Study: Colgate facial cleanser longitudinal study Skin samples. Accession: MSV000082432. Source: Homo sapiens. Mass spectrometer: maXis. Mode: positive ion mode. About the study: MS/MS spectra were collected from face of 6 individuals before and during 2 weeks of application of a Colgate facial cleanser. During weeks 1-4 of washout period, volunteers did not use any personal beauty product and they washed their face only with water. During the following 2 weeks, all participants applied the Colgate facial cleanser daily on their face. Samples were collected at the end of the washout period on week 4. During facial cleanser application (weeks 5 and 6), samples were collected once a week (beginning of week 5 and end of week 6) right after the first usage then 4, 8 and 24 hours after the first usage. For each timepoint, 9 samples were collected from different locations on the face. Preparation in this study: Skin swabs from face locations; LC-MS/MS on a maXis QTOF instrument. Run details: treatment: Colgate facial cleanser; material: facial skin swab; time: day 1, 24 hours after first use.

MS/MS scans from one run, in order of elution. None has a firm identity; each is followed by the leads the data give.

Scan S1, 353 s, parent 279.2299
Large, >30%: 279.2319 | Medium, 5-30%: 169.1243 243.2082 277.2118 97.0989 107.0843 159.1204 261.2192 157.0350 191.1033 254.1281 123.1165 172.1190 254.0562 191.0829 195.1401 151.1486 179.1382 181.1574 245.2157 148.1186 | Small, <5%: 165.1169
Ion formula C18H31O2+; adduct and structure open. A better scan would help confirm this.

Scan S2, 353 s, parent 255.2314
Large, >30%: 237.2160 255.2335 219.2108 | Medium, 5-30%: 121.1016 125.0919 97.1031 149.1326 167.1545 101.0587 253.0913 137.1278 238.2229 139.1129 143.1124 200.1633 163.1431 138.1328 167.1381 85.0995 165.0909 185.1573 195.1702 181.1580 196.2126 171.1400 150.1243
Likely formula C16H30O2 ([M+H]+, ion C16H31O2+). Some main peaks are unassigned, so the spectrum may be mixed.

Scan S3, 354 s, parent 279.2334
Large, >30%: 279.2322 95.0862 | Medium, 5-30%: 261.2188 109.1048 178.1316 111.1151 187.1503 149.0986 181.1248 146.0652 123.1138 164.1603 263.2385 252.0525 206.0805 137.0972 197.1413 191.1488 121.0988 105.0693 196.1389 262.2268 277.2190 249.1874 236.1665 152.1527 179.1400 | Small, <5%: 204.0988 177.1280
Ion formula C18H31O2+; adduct and structure open. A better scan would help confirm this.

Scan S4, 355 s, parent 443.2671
Large, >30%: 363.3104 [C20H43O5+ loss of SO3] | Medium, 5-30%: 364.3166 195.1260 133.0865 [C6H13O3+] 177.1170 89.0636 196.1292 365.3163 350.3033 145.1033 [C8H17S+] 222.1689 273.1690 220.1915 411.2376 [C19H39O7S+ loss of CH4O] 423.0347 229.9463 | Small, <5%: 214.2260 383.0731 173.1211 135.1155 [C10H15+] 151.1045
Tentative composition C20H43O8S+. A better scan would help confirm this.
Structure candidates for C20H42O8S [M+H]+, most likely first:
CCCCCCCCCCCCOCCOCCOCCOCCOS(=O)(=O)O 0.24
CCCCCCCCCCOCCOCCOCCOCCCCOS(=O)(=O)O 0.04
something else 0.72

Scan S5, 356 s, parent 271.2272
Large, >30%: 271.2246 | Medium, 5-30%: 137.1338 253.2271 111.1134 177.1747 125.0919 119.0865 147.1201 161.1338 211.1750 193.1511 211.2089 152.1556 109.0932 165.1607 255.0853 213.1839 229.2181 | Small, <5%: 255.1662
Ion formula C16H31O3+; adduct and structure open. A better scan would help confirm this.

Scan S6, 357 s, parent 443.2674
Large, >30%: 363.3125 [C20H43O5+ loss of SO3] | Medium, 5-30%: 195.1231 [C8H19O5+] 364.3199 133.0875 393.3026 241.1935 [C18H25+] 377.1501 157.0609 211.1538 221.2267 [C16H29+] 304.1815 108.0917 243.1754 381.1629 169.1948 [C12H25+] 443.2691 [precursor] 265.1555 | Small, <5%: 397.1574 155.0995 395.1452 315.2076 213.2212 [C14H29O+] 407.2833 171.1178 [C13H15+] 177.1217 113.9640
Likely CCCCCCCCCCCCOCCOCCOCCOCCOS(=O)(=O)O or a close isomer (C20H42O8S, [M+H]+). Class: Organic sulfuric acids and derivatives. A better scan would help confirm this.
Structure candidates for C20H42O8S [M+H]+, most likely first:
CCCCCCCCCCCCOCCOCCOCCOCCOS(=O)(=O)O 0.71
something else 0.29

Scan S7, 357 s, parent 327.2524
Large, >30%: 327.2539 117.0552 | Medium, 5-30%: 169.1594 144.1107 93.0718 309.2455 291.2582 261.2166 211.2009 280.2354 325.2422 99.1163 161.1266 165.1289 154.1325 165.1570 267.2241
Tentative composition C19H35O4+.

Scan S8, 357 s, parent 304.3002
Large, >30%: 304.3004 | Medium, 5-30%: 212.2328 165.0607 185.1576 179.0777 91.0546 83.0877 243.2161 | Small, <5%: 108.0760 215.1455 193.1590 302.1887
Tentative composition C21H38N+.
